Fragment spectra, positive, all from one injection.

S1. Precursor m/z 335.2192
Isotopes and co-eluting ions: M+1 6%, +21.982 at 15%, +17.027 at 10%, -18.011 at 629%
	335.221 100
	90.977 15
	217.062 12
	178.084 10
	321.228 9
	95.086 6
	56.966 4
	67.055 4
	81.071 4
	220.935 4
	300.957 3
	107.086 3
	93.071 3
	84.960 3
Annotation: Ion formula probably C18H32NaO4+. This spectrum alone may not be enough to confirm it. Retention 8.2 min. Collision energy 40.

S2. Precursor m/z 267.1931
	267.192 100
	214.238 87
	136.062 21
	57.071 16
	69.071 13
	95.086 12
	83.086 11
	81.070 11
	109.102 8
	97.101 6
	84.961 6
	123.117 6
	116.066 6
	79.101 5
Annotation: Fragments with one fitting formula: 97.101 C7H13+, 83.086 C6H11+, 69.071 C5H9+, 57.071 C4H9+. The spectrum may be mixed. Retention 8.2 min. Collision energy 40.

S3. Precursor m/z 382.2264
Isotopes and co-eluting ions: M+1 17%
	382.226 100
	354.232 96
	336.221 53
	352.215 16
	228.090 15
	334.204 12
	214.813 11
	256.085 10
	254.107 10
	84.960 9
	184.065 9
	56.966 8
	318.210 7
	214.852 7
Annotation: Formula candidates: C17H36NO6S+, score 0.70. The first would be C17H35NO6S as [M+H]+. Under C17H36NO6S+: peaks explained: 354.232 C16H36NO5S+, 352.215 C16H34NO5S+, 336.221 C16H34NO4S+, 334.204 C16H32NO4S+, 318.210 C16H32NO3S+, 256.085 C8H18NO6S+, 254.107 C9H20NO5S+, 228.090 C7H18NO5S+, 184.065 C5H14NO4S+. Mass differences fit CO to 354.232, CH2O2 to 336.221. Retention 8.2 min. Collision energy 40.

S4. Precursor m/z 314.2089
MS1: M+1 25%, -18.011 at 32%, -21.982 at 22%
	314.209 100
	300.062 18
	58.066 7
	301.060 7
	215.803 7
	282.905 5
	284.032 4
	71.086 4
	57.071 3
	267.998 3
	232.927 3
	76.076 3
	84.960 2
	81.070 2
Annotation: Fragments with one fitting formula: 81.070 C6H9+, 76.076 C3H10NO+, 71.086 C5H11+, 58.066 C3H8N+, 57.071 C4H9+. Retention 8.2 min. Collision energy 40.

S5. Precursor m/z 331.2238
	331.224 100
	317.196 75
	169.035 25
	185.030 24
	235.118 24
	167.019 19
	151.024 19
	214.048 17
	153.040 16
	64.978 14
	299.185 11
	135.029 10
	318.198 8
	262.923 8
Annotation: Ion formula probably C19H32NaO3+. This ion alone may not settle the call. Much of the strong signal is not assigned to this ion. The spectrum may be mixed. Retention 8.2 min. Collision energy 40.

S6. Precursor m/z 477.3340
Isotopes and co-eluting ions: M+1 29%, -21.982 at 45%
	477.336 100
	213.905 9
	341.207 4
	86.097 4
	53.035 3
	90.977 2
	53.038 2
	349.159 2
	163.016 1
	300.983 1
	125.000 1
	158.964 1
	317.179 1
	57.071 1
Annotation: Fragments with one fitting formula: 86.097 C5H12N+, 53.038 C4H5+. Retention 8.2 min. Collision energy 40.

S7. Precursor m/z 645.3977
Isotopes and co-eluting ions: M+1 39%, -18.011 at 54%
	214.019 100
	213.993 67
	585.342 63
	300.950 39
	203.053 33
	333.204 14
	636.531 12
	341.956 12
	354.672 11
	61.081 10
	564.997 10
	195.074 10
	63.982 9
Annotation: Ion formula probably C35H58NaO9+. This scan alone may not settle the call. Retention 8.2 min. Collision energy 40.

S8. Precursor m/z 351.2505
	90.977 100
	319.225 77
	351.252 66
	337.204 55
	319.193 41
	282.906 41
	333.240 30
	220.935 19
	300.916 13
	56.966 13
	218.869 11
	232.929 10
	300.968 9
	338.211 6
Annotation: Mass differences fit CH4O to 319.225. The spectrum may be mixed. Retention 8.2 min. Collision energy 40.

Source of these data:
Species: Triticum aestivum
Mass spectrometer: Thermo Q Exactive HF-X Orbitrap
Material: grain
Method: positive polarity, C18
Extract: 80% methanol
Strain: Zhengmai 7698
Run details: cultivar: ZM7698; sample source: wheat grains
Data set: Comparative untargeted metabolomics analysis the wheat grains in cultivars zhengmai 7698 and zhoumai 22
